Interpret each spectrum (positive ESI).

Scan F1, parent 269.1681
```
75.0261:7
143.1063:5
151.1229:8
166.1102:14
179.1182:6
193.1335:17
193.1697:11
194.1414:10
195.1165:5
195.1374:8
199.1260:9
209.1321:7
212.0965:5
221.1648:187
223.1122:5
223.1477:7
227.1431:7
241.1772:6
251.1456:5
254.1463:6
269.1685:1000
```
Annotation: Best ion formula, uncertain: C14H25N2OS+. Estimated probability 0.51. Observed at 1006 s.
Peak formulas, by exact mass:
  m/z 151.1229 C9H15N2+
  m/z 193.1335 C11H17N2O+
  m/z 193.1697 C12H21N2+
  m/z 199.1260 C10H19N2S+
  m/z 221.1648 C13H21N2O+
  m/z 269.1685 C14H25N2OS+ (precursor)

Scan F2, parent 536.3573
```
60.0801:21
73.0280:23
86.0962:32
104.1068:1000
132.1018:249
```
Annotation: Formula candidates: C30H50NO7+ (score 0.90, explains 93%). The first would be C30H49NO7 as [M+H]+. Under C30H50NO7+: assigned ions: 132.1018 C6H14NO2+, 104.1068 C5H14NO+. Observed at 999 s.

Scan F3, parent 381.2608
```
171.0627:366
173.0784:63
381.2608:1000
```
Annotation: Best ion formula, uncertain: C20H38NaO5+. Estimated probability 0.81. Observed at 991 s.
Peak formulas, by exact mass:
  m/z 171.0627 C6H12NaO4+
  m/z 173.0784 C6H14NaO4+
  m/z 381.2608 C20H38NaO5+ (precursor)

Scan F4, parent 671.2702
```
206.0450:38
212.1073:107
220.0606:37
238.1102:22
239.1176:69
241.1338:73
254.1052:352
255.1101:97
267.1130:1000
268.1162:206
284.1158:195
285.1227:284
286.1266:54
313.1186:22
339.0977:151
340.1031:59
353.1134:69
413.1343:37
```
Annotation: Best ion formula, uncertain: C36H39N4O9+. Estimated probability 0.58. Observed at 990 s.
Peak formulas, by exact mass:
  m/z 212.1073 C14H14NO+
  m/z 239.1176 C15H15N2O+
  m/z 241.1338 C15H17N2O+
  m/z 254.1052 C15H14N2O2+•
  m/z 267.1130 C16H15N2O2+
  m/z 284.1158 C16H16N2O3+•
  m/z 285.1227 C16H17N2O3+
  m/z 339.0977 C18H15N2O5+
  m/z 353.1134 C19H17N2O5+

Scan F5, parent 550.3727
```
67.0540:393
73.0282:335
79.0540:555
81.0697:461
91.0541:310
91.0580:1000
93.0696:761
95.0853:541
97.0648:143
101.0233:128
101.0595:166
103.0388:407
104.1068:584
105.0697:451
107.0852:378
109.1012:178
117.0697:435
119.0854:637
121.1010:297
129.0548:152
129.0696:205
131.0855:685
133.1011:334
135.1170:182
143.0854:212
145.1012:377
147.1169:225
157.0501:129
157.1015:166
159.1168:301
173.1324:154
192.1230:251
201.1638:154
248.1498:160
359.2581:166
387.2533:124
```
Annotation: Best ion formula, uncertain: C31H52NO7+. Estimated probability 0.76. Observed at 995 s.
Peak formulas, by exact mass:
  m/z 67.0540 C5H7+
  m/z 73.0282 C3H5O2+
  m/z 79.0540 C6H7+
  m/z 81.0697 C6H9+
  m/z 91.0541 C7H7+
  m/z 93.0696 C7H9+
  m/z 95.0853 C7H11+
  m/z 97.0648 C6H9O+
  m/z 101.0233 C4H5O3+
  m/z 101.0595 C5H9O2+
  m/z 103.0388 C4H7O3+
  m/z 104.1068 C5H14NO+
  m/z 105.0697 C8H9+
  m/z 107.0852 C8H11+
  m/z 109.1012 C8H13+
  m/z 117.0697 C9H9+
  m/z 119.0854 C9H11+
  m/z 121.1010 C9H13+
  m/z 129.0548 C6H9O3+
  m/z 129.0696 C10H9+
  m/z 131.0855 C10H11+
  m/z 133.1011 C10H13+
  m/z 135.1170 C10H15+
  m/z 143.0854 C11H11+
  m/z 145.1012 C11H13+
  m/z 147.1169 C11H15+
  m/z 157.0501 C7H9O4+
  m/z 157.1015 C12H13+
  m/z 159.1168 C12H15+
  m/z 173.1324 C13H17+
  m/z 192.1230 C8H18NO4+
  m/z 201.1638 C15H21+
  m/z 248.1498 C11H22NO5+
  m/z 359.2581 C23H35O3+
  m/z 387.2533 C24H35O4+

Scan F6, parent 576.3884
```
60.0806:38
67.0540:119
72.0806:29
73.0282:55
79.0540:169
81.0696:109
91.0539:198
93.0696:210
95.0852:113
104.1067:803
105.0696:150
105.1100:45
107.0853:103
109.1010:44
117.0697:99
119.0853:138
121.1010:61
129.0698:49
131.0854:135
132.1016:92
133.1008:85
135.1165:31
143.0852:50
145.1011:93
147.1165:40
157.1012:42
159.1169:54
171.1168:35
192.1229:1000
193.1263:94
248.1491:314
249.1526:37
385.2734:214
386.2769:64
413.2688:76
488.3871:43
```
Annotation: Best ion formula, uncertain: C33H54NO7+. Estimated probability 0.82. Observed at 1027 s.
Peak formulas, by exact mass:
  m/z 67.0540 C5H7+
  m/z 73.0282 C3H5O2+
  m/z 79.0540 C6H7+
  m/z 81.0696 C6H9+
  m/z 91.0539 C7H7+
  m/z 93.0696 C7H9+
  m/z 95.0852 C7H11+
  m/z 104.1067 C5H14NO+
  m/z 105.0696 C8H9+
  m/z 107.0853 C8H11+
  m/z 109.1010 C8H13+
  m/z 117.0697 C9H9+
  m/z 119.0853 C9H11+
  m/z 121.1010 C9H13+
  m/z 129.0698 C10H9+
  m/z 131.0854 C10H11+
  m/z 132.1016 C6H14NO2+
  m/z 133.1008 C10H13+
  m/z 143.0852 C11H11+
  m/z 145.1011 C11H13+
  m/z 147.1165 C11H15+
  m/z 157.1012 C12H13+
  m/z 159.1169 C12H15+
  m/z 192.1229 C8H18NO4+
  m/z 248.1491 C11H22NO5+
  m/z 385.2734 C25H37O3+
  m/z 413.2688 C26H37O4+

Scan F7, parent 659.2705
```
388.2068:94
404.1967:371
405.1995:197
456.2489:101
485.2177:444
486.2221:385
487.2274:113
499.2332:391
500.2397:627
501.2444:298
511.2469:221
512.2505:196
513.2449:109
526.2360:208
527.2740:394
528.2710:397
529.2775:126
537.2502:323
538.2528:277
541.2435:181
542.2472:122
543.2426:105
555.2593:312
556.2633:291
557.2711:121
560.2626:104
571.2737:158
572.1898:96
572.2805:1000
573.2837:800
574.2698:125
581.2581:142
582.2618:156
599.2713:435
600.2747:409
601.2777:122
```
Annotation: Best ion formula, uncertain: C35H39N4O9+. This scan alone may not settle the call. Observed at 991 s.

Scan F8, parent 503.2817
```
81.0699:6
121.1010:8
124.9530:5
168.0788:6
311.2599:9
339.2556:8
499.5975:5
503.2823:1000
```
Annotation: Best ion formula, uncertain: C23H44NaO10+. Another ion of the same compound would help confirm this. Observed at 1023 s.

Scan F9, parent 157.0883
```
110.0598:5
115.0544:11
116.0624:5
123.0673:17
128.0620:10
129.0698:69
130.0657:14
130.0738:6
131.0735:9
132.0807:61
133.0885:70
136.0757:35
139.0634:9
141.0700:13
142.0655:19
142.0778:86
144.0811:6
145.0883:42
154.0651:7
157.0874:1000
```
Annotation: Fragments with one fitting formula: 144.0811 C10H10N+, 142.0655 C10H8N+, 141.0700 C11H9+, 129.0698 C10H9+, 115.0544 C9H7+. Observed at 995 s.

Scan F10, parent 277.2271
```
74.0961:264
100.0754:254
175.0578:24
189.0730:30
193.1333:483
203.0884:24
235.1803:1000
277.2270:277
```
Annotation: Tentatively 3-[2,6-di(propan-2-yl)phenyl]-1,1-diethylurea, CCN(CC)C(=O)Nc1c(C(C)C)cccc1C(C)C (C17H28N2O, [M+H]+). Class: Benzene and substituted derivatives. Estimated probability 0.66. Observed at 1020 s.
Possible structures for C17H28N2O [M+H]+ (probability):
  3-[2,6-di(propan-2-yl)phenyl]-1,1-diethylurea, CCN(CC)C(=O)Nc1c(C(C)C)cccc1C(C)C: 66%
  other: 34%
Peak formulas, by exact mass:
  m/z 74.0961 C4H12N+
  m/z 100.0754 C5H10NO+
  m/z 193.1333 C11H17N2O+
  m/z 235.1803 C14H23N2O+
  m/z 277.2270 C17H29N2O+ (precursor)

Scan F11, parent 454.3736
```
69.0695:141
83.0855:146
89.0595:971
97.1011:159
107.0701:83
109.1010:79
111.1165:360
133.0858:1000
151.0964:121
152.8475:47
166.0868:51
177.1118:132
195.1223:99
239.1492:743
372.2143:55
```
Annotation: Tentatively CCCCCCCCCCCOCCOCCOCCOCCOCCOCCO or a related isomer (C23H48O7, [M+NH4]+). Estimated probability 0.53. Observed at 1010 s.
Peak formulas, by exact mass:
  m/z 69.0695 C5H9+
  m/z 83.0855 C6H11+
  m/z 89.0595 C4H9O2+
  m/z 97.1011 C7H13+
  m/z 107.0701 C4H11O3+
  m/z 109.1010 C8H13+
  m/z 111.1165 C8H15+
  m/z 133.0858 C6H13O3+
  m/z 151.0964 C6H15O4+
  m/z 166.0868 C9H12NO2+
  m/z 177.1118 C8H17O4+
  m/z 195.1223 C8H19O5+
  m/z 239.1492 C10H23O6+

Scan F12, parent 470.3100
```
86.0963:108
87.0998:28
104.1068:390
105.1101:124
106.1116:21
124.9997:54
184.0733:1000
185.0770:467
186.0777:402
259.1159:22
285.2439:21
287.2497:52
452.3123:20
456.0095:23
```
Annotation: Fragments with one fitting formula: 104.1068 C5H14NO+, 86.0963 C5H12N+. Possible markers: 104.1068 (choline). Observed at 1006 s.

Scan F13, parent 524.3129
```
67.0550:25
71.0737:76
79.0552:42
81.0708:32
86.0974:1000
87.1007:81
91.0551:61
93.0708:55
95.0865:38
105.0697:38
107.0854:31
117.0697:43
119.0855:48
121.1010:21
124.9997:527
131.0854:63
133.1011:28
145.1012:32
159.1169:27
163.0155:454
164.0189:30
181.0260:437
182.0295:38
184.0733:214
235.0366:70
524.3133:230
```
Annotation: Best ion formula, uncertain: C28H47NO6P+. Estimated probability 0.61. Observed at 1033 s.
Peak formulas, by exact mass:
  m/z 91.0551 C7H7+
  m/z 117.0697 C9H9+
  m/z 119.0855 C9H11+
  m/z 124.9997 C2H6O4P+
  m/z 131.0854 C10H11+
  m/z 163.0155 C5H8O4P+
  m/z 181.0260 C5H10O5P+
  m/z 184.0733 C5H15NO4P+
  m/z 235.0366 C8H12O6P+
  m/z 524.3133 C28H47NO6P+ (precursor)

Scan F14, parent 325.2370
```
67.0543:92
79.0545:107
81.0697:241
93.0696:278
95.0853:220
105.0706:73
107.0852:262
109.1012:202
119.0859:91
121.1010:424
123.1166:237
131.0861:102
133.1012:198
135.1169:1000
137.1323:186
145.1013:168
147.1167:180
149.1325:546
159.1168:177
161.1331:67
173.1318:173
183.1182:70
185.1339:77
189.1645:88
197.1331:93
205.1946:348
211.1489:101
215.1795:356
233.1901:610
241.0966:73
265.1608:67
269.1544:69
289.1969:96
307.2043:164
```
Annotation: Probably MG 16:3, C19H32O4, as [M+H]+. Estimated probability 0.85. Observed at 992 s.
Peak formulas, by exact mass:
  m/z 67.0543 C5H7+
  m/z 79.0545 C6H7+
  m/z 81.0697 C6H9+
  m/z 93.0696 C7H9+
  m/z 95.0853 C7H11+
  m/z 105.0706 C8H9+
  m/z 107.0852 C8H11+
  m/z 109.1012 C8H13+
  m/z 119.0859 C9H11+
  m/z 121.1010 C9H13+
  m/z 123.1166 C9H15+
  m/z 131.0861 C10H11+
  m/z 133.1012 C10H13+
  m/z 135.1169 C10H15+
  m/z 137.1323 C10H17+
  m/z 145.1013 C11H13+
  m/z 147.1167 C11H15+
  m/z 149.1325 C11H17+
  m/z 159.1168 C12H15+
  m/z 161.1331 C12H17+
  m/z 173.1318 C13H17+
  m/z 189.1645 C14H21+
  m/z 205.1946 C15H25+
  m/z 215.1795 C16H23+
  m/z 233.1901 C16H25O+

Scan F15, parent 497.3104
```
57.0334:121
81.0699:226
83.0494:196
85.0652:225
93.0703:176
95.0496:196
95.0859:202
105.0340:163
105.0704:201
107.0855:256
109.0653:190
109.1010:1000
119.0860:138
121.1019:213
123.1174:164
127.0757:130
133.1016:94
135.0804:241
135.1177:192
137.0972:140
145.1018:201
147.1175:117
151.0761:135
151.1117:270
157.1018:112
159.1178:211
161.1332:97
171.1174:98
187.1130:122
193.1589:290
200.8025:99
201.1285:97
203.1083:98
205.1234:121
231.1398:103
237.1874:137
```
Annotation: Likely formula C27H44O8 ([M+H]+, ion C27H45O8+). Estimated probability 0.81. Observed at 988 s.
Peak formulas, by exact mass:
  m/z 57.0334 C3H5O+
  m/z 81.0699 C6H9+
  m/z 83.0494 C5H7O+
  m/z 85.0652 C5H9O+
  m/z 93.0703 C7H9+
  m/z 95.0496 C6H7O+
  m/z 95.0859 C7H11+
  m/z 105.0340 C7H5O+
  m/z 105.0704 C8H9+
  m/z 107.0855 C8H11+
  m/z 109.0653 C7H9O+
  m/z 109.1010 C8H13+
  m/z 119.0860 C9H11+
  m/z 121.1019 C9H13+
  m/z 123.1174 C9H15+
  m/z 127.0757 C7H11O2+
  m/z 133.1016 C10H13+
  m/z 135.0804 C9H11O+
  m/z 145.1018 C11H13+
  m/z 147.1175 C11H15+
  m/z 151.0761 C9H11O2+
  m/z 151.1117 C10H15O+
  m/z 157.1018 C12H13+
  m/z 161.1332 C12H17+
  m/z 171.1174 C13H15+
  m/z 193.1589 C13H21O+

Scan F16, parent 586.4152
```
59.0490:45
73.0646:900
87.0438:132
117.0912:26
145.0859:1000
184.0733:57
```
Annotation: Likely formula C28H56O11 ([M+NH4]+, ion C28H60NO11+). Estimated probability 0.77. Observed at 1013 s.
Peak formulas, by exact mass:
  m/z 59.0490 C3H7O+
  m/z 73.0646 C4H9O+
  m/z 87.0438 C4H7O2+
  m/z 145.0859 C7H13O3+

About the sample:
Source given for the study: environmental samples
Acquired on: Q Exactive
Preparation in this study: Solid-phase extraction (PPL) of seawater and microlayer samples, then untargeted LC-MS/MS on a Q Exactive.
Setting: seaspray mesocosm
Material: total organic matter
Extract: solid-phase extraction (PPL)
Data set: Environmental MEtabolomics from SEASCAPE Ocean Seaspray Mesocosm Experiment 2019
